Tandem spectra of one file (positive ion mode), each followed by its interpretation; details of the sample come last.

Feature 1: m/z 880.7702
m/z 579.530 100.0% C37H71O4+, 607.560 75.4%, 606.548 33.9% C38H72NO4+, 578.521 31.7% C36H68NO4+, 580.534 30.3%, 581.539 28.7%, 605.547 11.0% C39H73O4+, 577.516 9.3% C37H69O4+, 551.503 6.4% C35H67O4+.
Assignment: Ion formula probably C57H102NO5+. Another ion of the same compound would help confirm this. Elutes at 735 s.

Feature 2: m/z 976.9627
m/z 677.680 100.0% C45H89O3+, 703.695 38.2% C47H91O3+, 675.663 30.9% C45H87O3+, 591.569 23.1% C39H75O3+, 605.545 15.5%, 88.113 13.2%, 563.539 11.5% C37H71O3+, 705.706 11.0% C47H93O3+, 647.627 10.4%, 959.924 9.0%, 689.644 8.7%, 619.604 7.0% C41H79O3+, 577.517 6.7%, 116.144 6.1%, 959.956 5.3%.
Assignment: Ion formula probably C63H126NO5+. Elutes at 736 s.

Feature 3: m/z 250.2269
m/z 250.227 100.0% C15H28N3+ precursor, 208.181 58.0% C12H22N3+, 166.134 45.8% C9H16N3+, 124.087 40.9% C6H10N3+, 123.078 4.2%, 83.065 2.8%, 84.081 2.7% C5H10N+, 215.127 2.5%.
Assignment: Ion C15H28N3+, likely [M+H]+ of C15H27N3; structure open. Elutes at 738 s.

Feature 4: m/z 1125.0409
m/z 1125.049 100.0% C73H138NO6+ precursor, 827.782 18.7% C55H103O4+, 825.765 17.2% C55H101O4+, 601.515 12.8%, 1108.021 6.3% C73H135O6+, 603.533 2.6%, 599.508 1.5%, 573.483 1.2%, 1108.077 1.1%, 851.782 0.9% C57H103O4+, 853.799 0.8% C57H105O4+, 853.823 0.8% C54H109O6+, 575.511 0.8%.
Assignment: Ion formula probably C73H138NO6+. Elutes at 751 s.

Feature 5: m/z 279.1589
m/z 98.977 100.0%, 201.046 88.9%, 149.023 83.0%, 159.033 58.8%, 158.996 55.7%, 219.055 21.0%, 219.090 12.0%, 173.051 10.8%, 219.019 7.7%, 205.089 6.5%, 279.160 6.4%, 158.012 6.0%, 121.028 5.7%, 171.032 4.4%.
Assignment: Probably not a sample metabolite as such: calcium adduct ion, CaC10H27N2O4+. Elutes at 788 s.

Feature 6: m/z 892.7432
m/z 593.546 100.0% C38H73O4+, 591.534 85.8% C38H71O4+, 605.547 70.3% C39H73O4+, 619.561 39.1% C40H75O4+, 88.114 36.2%, 592.537 35.8%, 577.516 29.6% C37H69O4+, 604.536 19.4% C38H70NO4+, 579.533 8.5% C37H71O4+, 578.521 6.6%, 59.064 6.5%, 875.780 6.2%, 618.545 5.4% C39H72NO4+, 603.526 5.3%, 827.657 5.3%, 607.566 4.9% C39H75O4+, 590.523 4.8%, 857.707 4.4% C57H93O5+.
Assignment: Ion formula probably C57H98NO6+. The call may need more than this one scan. Elutes at 805 s.

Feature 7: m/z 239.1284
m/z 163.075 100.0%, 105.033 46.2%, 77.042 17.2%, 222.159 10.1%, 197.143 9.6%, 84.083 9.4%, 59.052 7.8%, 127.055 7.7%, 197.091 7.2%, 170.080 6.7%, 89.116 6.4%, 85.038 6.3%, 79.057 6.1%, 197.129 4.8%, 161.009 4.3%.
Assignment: Small ions: 84.083 C5H10N+. Formula candidates: C13H19O4+ (35% of fragment height). Elutes at 828 s.

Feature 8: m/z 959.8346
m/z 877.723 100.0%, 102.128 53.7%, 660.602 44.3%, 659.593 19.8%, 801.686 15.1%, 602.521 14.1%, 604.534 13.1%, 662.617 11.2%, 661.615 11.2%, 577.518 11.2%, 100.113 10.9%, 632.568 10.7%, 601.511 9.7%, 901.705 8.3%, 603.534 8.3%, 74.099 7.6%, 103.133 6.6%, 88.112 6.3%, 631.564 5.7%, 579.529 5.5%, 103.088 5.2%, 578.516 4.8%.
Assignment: Small ions: 103.088 C4H11N2O+, 102.128 C6H16N+, 100.113 C6H14N+, 88.112 C5H14N+. Elutes at 858 s.

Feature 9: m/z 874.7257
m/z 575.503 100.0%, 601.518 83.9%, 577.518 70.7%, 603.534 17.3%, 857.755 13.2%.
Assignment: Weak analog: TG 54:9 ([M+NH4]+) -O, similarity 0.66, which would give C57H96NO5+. Elutes at 867 s.

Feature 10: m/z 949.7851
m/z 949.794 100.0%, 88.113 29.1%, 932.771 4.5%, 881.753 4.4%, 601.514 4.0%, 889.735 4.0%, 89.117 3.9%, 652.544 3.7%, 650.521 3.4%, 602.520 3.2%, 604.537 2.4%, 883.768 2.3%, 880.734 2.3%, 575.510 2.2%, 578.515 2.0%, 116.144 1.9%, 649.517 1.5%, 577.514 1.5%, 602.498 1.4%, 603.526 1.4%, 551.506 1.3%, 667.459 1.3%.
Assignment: Small ions: 116.144 C7H18N+, 88.113 C5H14N+. Elutes at 868 s.

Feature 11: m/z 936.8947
m/z 936.891 100.0% C59H118NO6+ precursor, 102.129 12.4%, 854.730 7.4%, 635.596 7.4% C41H79O4+, 663.627 5.5% C43H83O4+, 607.562 4.2% C39H75O4+, 851.710 3.8%, 551.500 3.7% C35H67O4+, 88.114 2.1%, 878.718 2.0%, 579.535 1.7% C37H71O4+, 606.548 1.5%, 830.724 1.4%, 637.597 1.3%, 877.698 1.3%, 634.587 1.2%, 636.607 1.1%, 802.682 1.0%, 877.670 0.8%, 523.470 0.8% C33H63O4+, 892.688 0.7%, 876.614 0.6%.
Assignment: Ion formula probably C59H118NO6+. Elutes at 929 s.

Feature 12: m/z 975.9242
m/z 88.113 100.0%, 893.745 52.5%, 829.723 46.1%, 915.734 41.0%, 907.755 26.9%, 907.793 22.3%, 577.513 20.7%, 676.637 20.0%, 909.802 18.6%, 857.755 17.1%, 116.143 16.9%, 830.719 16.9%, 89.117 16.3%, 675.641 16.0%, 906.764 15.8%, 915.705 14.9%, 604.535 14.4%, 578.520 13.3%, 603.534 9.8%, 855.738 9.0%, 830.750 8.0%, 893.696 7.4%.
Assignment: Small ions: 116.143 C7H18N+, 88.113 C5H14N+. Elutes at 997 s.

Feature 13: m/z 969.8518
m/z 969.862 100.0% C61H113N2O6+ precursor, 884.777 19.8% C56H102NO6+, 88.113 7.1% C5H14N+, 909.779 4.3%, 911.799 3.3% C59H107O6+, 909.703 3.3%, 829.716 2.7%, 551.502 1.9% C35H67O4+, 909.669 1.2%, 59.064 1.1%, 887.786 0.9%, 826.711 0.9%.
Assignment: Ion formula probably C61H113N2O6+. Another ion of the same compound would help confirm this. Elutes at 1040 s.

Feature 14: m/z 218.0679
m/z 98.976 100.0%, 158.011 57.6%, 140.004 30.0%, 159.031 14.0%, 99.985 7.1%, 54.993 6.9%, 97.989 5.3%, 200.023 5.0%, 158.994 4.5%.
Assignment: Probably not a sample metabolite as such: calcium adduct ion, CaC5H17NO4Na+. Elutes at 1085 s.

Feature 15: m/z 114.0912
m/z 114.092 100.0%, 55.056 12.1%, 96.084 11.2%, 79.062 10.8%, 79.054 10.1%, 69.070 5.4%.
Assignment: Ion formula C6H12NO+; adduct and structure open. Elutes at 1112 s.

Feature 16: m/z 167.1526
m/z 167.153 100.0% C10H19N2+ precursor, 125.108 60.7% C7H13N2+, 108.078 49.3%, 83.060 16.8% C4H7N2+, 81.069 4.2% C6H9+.
Assignment: Ion formula probably C10H19N2+. Elutes at 1113 s.

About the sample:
Organism: Homo sapiens
Treatment: vehicle control (untreated)
Material: white adipose tissue
Method: positive ion mode
Study: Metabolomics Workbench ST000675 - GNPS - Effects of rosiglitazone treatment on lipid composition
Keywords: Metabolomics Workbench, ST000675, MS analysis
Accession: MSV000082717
